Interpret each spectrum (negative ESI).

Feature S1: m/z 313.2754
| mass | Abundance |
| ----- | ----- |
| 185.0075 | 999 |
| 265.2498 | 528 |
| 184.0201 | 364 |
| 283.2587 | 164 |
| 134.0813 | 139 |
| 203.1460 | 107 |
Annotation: Tentative composition C19H37O3-. Much of the strong signal is not assigned to this ion.

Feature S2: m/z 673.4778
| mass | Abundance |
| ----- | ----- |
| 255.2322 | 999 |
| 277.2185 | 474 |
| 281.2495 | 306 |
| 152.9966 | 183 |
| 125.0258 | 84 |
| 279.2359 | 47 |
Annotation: Likely formula C37H71O8P ([M-H]-, ion C37H70O8P-). Class: Glycerophospholipids. (p = 0.94).
Annotated peaks: 281.2495 = C18H33O2-; 277.2185 = C18H29O2-; 255.2322 = C16H31O2-; 152.9966 = C3H6O5P-

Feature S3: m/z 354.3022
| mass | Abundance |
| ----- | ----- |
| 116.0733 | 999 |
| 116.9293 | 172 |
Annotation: Tentative composition C21H40NO3-. Much of the strong signal is not assigned to this ion.
